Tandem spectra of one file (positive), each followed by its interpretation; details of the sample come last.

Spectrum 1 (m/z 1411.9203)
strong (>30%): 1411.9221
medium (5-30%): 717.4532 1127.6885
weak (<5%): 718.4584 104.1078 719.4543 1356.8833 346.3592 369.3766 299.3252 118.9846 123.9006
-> Tentative composition C78H132NaO20+. A better scan would help confirm this. Elutes at 21.8 min.

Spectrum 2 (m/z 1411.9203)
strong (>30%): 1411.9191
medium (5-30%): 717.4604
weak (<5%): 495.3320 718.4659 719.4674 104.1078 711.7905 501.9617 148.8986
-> Tentative composition C78H132NaO20+. A better scan would help confirm this. Elutes at 21.8 min.

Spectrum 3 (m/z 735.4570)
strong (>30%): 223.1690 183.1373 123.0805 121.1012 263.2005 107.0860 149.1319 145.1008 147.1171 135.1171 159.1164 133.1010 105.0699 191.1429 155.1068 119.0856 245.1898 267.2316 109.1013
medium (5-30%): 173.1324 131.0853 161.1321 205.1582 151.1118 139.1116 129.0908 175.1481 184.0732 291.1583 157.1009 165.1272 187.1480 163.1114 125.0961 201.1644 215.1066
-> Fragments with one fitting formula: 173.1324 C13H17+, 147.1171 C11H15+, 135.1171 C10H15+, 133.1010 C10H13+, 131.0853 C10H11+, 121.1012 C9H13+, 119.0856 C9H11+, 109.1013 C8H13+, 107.0860 C8H11+, 105.0699 C8H9+. Elutes at 21.8 min.

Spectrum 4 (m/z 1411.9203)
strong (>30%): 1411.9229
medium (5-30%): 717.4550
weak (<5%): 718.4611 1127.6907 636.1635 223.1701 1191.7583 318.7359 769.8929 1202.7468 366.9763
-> Tentative composition C78H132NaO20+. A better scan would help confirm this. Elutes at 21.8 min.

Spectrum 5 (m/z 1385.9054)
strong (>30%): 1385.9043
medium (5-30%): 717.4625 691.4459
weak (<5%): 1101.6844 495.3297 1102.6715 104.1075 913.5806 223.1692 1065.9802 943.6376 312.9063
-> Tentative composition C76H130NaO20+. This ion alone may not settle the call. Elutes at 21.9 min.

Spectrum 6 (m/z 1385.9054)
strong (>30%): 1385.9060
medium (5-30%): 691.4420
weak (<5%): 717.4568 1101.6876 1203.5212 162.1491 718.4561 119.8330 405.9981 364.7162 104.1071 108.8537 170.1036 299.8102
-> Tentative composition C76H130NaO20+. This ion alone may not settle the call. Elutes at 21.9 min.

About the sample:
Organism or sample type: Theonella swinhoei
Instrument: Q Exactive
Preparation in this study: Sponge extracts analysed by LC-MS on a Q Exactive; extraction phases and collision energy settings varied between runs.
Run details: material: sponge tissue
Title: Theonella swinhoei (white chemotype)
